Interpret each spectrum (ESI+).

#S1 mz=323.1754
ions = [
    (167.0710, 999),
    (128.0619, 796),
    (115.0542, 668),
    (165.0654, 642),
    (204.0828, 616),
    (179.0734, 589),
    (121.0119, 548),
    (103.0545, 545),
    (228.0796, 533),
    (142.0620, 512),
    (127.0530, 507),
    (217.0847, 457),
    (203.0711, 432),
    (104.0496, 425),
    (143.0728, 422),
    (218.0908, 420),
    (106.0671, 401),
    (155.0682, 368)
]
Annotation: Ion C20H23N2O2+, likely [M+H]+ of C20H22N2O2; structure open. Retention 16.8 min.

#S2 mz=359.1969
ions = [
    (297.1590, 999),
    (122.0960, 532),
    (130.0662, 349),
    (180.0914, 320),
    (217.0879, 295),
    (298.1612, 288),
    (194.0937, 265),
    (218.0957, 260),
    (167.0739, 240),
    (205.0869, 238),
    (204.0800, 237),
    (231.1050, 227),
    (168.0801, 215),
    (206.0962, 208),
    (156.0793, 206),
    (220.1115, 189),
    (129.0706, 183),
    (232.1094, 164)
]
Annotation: Ion C20H27N2O4+, likely [M+H]+ of C20H26N2O4; structure open. Retention 16.8 min.

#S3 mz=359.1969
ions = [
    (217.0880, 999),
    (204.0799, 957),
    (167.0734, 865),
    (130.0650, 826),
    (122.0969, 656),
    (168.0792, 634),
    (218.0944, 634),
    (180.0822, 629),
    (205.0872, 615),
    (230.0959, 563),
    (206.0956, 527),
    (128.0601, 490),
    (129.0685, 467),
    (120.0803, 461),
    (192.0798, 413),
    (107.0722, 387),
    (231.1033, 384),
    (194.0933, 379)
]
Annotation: Probably not a sample metabolite as such: calcium adduct ion, CaC16H33NO5+. Estimated probability 0.50. Retention 16.9 min.

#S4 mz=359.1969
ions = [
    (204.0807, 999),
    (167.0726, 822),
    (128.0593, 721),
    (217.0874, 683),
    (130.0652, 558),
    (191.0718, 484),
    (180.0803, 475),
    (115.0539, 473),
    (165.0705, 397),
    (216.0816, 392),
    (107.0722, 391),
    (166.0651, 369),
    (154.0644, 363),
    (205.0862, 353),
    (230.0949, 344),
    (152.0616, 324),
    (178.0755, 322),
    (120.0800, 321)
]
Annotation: Probably not a sample metabolite as such: calcium adduct ion, CaC16H33NO5+. Estimated probability 0.50. Retention 16.9 min.

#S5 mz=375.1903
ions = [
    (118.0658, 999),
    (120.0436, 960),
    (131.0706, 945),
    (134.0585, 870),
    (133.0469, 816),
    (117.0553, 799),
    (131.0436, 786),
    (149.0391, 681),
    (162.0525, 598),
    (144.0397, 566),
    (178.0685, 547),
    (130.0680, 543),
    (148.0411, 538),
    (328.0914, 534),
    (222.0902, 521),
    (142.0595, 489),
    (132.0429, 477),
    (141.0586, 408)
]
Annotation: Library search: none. Formula: undetermined. Retention 16.9 min.

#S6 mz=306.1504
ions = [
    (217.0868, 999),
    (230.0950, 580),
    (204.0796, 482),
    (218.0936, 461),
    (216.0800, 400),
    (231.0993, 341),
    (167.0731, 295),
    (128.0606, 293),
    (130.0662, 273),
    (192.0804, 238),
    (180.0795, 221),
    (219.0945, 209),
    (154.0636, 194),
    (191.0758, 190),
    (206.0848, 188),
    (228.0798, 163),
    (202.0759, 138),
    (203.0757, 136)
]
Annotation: Best ion formula, uncertain: C17H21FNO3+. Retention 16.9 min.

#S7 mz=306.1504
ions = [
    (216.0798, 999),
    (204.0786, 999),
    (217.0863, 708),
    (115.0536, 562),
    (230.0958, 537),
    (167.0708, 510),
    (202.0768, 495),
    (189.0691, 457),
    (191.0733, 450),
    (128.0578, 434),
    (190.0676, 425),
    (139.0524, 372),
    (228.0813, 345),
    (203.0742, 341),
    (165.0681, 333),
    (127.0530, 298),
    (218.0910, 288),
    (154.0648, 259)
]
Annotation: Best ion formula, uncertain: C17H21FNO3+. Retention 16.9 min.

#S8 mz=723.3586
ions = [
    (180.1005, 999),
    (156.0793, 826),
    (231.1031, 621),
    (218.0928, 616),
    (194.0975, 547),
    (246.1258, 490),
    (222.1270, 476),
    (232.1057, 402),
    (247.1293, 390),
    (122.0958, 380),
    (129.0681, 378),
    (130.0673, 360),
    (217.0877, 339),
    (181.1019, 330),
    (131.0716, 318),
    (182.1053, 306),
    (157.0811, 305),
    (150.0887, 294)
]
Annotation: Ion formula C42H51N4O5S+; adduct and structure open. Likely class: Vobasan alkaloids. A better scan would help confirm this. Estimated probability 0.94. Retention 16.9 min.
Fragment ions: 122.0958 C8H12N+; 130.0673 C6H12NS+; 131.0716 C9H9N+•; 156.0793 C11H10N+; 180.1005 C10H14NO2+; 218.0928 C13H14O3+•; 246.1258 C10H20N3O2S+

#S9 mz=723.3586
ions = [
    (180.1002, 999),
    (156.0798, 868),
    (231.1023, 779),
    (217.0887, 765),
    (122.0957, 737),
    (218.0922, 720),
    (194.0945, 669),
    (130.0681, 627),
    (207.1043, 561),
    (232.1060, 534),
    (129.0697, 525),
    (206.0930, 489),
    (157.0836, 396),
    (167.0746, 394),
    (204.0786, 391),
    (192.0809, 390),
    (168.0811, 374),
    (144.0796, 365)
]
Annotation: Ion formula C42H51N4O5S+; adduct and structure open. A better scan would help confirm this. Estimated probability 0.94. Retention 16.9 min.
Fragment ions: 122.0957 C8H12N+; 129.0697 C10H9+; 130.0681 C6H12NS+; 144.0796 C10H10N+; 156.0798 C11H10N+; 168.0811 C12H10N+; 180.1002 C8H12N4O+•; 194.0945 C6H16N3O2S+; 204.0786 C7H14N3O2S+; 206.0930 C12H14O3+•; 207.1043 C9H19O3S+; 217.0887 C10H17O3S+; 218.0922 C11H12N3O2+

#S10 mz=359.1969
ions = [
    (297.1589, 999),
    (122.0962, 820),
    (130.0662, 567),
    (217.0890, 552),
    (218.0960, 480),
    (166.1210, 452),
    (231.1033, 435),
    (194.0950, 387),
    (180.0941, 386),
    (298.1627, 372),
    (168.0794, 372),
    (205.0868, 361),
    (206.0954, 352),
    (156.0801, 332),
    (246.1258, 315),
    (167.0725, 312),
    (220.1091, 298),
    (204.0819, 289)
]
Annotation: Ion C20H27N2O4+, likely [M+H]+ of C20H26N2O4; structure open. Retention 16.9 min.

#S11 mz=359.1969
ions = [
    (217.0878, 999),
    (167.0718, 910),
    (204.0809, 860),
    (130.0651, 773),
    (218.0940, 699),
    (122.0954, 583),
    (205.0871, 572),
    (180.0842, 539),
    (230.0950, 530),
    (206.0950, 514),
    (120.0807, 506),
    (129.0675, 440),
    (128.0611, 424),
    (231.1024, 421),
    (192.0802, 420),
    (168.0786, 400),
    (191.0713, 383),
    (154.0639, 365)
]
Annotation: Probably not a sample metabolite as such: calcium adduct ion, CaC16H33NO5+. Estimated probability 0.50. Retention 17.0 min.

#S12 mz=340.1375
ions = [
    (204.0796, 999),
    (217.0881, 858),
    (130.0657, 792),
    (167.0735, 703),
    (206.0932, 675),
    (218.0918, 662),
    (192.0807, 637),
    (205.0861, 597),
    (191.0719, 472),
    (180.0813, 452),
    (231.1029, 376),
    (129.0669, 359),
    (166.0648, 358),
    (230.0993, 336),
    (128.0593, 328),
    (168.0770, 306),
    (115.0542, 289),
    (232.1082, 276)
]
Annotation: Probably not a sample metabolite as such: calcium adduct ion, CaC14H26N3O2S+. Estimated probability 0.51. Retention 17.0 min.

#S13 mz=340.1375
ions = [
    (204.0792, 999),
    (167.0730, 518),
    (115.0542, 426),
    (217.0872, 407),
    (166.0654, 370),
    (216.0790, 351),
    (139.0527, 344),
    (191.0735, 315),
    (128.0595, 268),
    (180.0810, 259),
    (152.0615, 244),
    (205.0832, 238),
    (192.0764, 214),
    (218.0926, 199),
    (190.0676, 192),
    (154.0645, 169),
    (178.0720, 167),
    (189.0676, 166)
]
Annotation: Probably not a sample metabolite as such: calcium adduct ion, CaC14H26N3O2S+. Estimated probability 0.51. Retention 17.0 min.

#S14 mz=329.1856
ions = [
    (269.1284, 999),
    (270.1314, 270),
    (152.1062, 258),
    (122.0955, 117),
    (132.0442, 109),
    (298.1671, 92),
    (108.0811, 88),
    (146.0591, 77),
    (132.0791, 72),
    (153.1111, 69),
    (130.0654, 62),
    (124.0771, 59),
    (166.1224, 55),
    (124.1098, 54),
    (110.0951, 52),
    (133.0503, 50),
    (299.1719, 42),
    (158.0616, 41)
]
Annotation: Tentatively CCC1NC2CC3(C(=O)N(OC)c4ccccc43)C3CC1C2CO3 (C19H24N2O3, [M+H]+). Estimated probability 0.61. Retention 17.0 min.
Fragment ions: 108.0811 C7H10N+; 110.0951 C7H12N+; 122.0955 C8H12N+; 130.0654 C9H8N+; 132.0442 C8H6NO+; 146.0591 C9H8NO+; 152.1062 C9H14NO+; 166.1224 C10H16NO+; 269.1284 C16H17N2O2+
Ranked candidates for C19H24N2O3 [M+H]+: CCC1NC2CC3(C(=O)N(OC)c4ccccc43)C3CC1C2CO3 (0.61); other (0.39)

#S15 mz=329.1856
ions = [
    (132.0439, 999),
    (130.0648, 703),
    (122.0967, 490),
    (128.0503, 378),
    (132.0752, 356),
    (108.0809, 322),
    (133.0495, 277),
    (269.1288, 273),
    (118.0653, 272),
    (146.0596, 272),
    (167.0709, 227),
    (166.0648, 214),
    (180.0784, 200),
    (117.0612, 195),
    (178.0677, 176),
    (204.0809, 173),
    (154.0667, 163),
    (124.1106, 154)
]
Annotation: Ion C19H25N2O3+, likely [M+H]+ of C19H24N2O3; structure open. Retention 17.0 min.

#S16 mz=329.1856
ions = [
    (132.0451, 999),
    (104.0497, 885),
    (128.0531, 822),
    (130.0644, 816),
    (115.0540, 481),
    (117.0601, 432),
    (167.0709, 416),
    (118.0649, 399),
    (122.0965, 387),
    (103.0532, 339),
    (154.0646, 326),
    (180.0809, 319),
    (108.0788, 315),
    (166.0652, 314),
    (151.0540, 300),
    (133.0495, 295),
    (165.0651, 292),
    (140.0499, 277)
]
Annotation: Ion C19H25N2O3+, likely [M+H]+ of C19H24N2O3; structure open. Retention 17.0 min.

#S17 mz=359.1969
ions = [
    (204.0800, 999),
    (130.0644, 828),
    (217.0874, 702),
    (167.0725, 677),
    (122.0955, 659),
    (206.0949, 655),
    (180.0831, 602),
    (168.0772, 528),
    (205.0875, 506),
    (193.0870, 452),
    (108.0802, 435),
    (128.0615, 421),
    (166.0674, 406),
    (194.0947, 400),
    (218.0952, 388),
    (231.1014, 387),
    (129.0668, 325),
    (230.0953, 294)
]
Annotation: Probably not a sample metabolite as such: calcium adduct ion, CaC16H33NO5+. Estimated probability 0.50. Retention 17.0 min.

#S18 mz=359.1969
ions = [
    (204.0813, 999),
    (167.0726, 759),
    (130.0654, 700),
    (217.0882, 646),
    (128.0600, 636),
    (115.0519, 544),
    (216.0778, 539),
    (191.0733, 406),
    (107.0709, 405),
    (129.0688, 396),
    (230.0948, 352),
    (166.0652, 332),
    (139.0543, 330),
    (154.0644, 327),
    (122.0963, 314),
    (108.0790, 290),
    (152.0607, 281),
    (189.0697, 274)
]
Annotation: Probably not a sample metabolite as such: calcium adduct ion, CaC16H33NO5+. Estimated probability 0.50. Retention 17.0 min.

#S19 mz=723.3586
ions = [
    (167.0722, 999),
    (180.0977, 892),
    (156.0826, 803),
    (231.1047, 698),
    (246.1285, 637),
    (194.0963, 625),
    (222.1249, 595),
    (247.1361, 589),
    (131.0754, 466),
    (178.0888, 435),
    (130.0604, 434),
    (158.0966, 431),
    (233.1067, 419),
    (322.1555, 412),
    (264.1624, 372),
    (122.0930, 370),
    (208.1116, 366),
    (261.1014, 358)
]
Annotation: Ion formula C42H51N4O5S+; adduct and structure open. A better scan would help confirm this. Estimated probability 0.95. Retention 17.1 min.
Fragment ions: 130.0604 C4H8N3O2+; 158.0966 C11H12N+; 178.0888 C7H16NO2S+; 180.0977 C5H14N3O4+; 194.0963 C14H12N+; 222.1249 C13H18O3+•; 231.1047 C11H19O3S+; 247.1361 C12H23O3S+; 264.1624 C12H26NO3S+

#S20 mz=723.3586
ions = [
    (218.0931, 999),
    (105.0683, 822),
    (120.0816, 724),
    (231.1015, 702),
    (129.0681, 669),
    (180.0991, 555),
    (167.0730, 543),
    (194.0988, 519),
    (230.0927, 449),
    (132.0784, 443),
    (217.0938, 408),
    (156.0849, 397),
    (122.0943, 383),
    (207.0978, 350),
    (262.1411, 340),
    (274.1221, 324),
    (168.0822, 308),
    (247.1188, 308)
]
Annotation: Ion formula C42H51N4O5S+; adduct and structure open. Likely class: Vobasan alkaloids. A better scan would help confirm this. Estimated probability 0.95. Retention 17.1 min.
Fragment ions: 167.0730 C6H15O3S+; 194.0988 C11H16NS+; 218.0931 C13H14O3+•; 230.0927 C14H14O3+•; 231.1015 C14H15O3+; 247.1188 C12H15N4O2+; 262.1411 C13H18N4O2+•; 274.1221 C19H16NO+

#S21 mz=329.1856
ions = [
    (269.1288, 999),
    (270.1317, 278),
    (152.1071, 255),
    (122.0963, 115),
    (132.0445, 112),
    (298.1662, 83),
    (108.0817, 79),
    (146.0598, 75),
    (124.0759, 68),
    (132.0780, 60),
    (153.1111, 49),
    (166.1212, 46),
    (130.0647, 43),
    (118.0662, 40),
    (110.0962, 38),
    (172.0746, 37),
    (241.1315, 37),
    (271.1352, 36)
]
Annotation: Ion formula C19H25N2O3+; adduct and structure open. Retention 17.1 min.

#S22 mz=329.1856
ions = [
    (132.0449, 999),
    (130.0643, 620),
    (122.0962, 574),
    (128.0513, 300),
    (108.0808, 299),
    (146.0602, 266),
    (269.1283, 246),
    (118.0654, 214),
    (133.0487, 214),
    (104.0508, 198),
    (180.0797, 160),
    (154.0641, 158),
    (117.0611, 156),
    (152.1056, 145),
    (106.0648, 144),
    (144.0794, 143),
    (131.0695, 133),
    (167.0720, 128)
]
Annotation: Ion C19H25N2O3+, likely [M+H]+ of C19H24N2O3; structure open. Estimated probability 0.95. Retention 17.1 min.
Fragment ions: 106.0648 C7H8N+; 108.0808 C7H10N+; 118.0654 C8H8N+; 122.0962 C8H12N+; 130.0643 C9H8N+; 144.0794 C10H10N+; 146.0602 C9H8NO+; 152.1056 C9H14NO+; 154.0641 C11H8N+; 167.0720 C12H9N+•; 180.0797 C13H10N+; 269.1283 C16H17N2O2+
Ranked candidates for C19H24N2O3 [M+H]+: CCC1NC2CC3(C(=O)N(OC)c4ccccc43)C3CC1C2CO3 (0.15); other (0.85)

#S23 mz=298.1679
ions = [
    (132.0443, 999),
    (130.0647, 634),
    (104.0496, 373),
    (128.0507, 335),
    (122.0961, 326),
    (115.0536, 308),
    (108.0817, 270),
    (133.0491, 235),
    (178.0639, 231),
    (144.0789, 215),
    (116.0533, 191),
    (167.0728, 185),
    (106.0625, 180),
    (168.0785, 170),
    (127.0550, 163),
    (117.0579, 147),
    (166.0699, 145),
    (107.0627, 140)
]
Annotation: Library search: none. Formula: undetermined. Small ions: 122.0961 C8H12N+, 104.0496 C7H6N+. Retention 17.1 min.

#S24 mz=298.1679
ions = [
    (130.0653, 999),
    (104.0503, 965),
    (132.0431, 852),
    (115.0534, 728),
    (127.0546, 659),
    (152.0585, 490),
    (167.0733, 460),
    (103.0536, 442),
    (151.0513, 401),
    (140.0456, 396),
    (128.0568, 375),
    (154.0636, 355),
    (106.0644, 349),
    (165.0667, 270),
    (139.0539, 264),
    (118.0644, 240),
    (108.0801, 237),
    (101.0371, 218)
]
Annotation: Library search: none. Formula: undetermined. Small ions: 118.0644 C8H8N+, 108.0801 C7H10N+, 106.0644 C7H8N+, 103.0536 C8H7+. Retention 17.1 min.

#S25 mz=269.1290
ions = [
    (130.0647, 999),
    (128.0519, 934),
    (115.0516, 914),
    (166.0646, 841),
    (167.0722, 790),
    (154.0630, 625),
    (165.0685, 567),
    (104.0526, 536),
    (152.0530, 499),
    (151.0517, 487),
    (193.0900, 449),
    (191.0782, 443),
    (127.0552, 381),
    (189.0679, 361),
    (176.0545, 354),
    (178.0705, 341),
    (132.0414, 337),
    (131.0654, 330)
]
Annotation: Best ion formula, uncertain: C16H17N2O2+. Much of the strong signal is not assigned to this ion. Retention 17.1 min.

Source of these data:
Species: Mostuea brunonis
Mass spectrometer: Agilent 6530 QTOF
Preparation in this study: Stem alkaloid extract analysed on an Agilent 6530 QTOF.
Material: stem
Extract: alkaloid extract
Method: Agilent 6530 QTOF
Project: Mostuea brunonis stem alkaloid extract
Keywords: Alkaloid, sarpagane, Gelsemiaceae
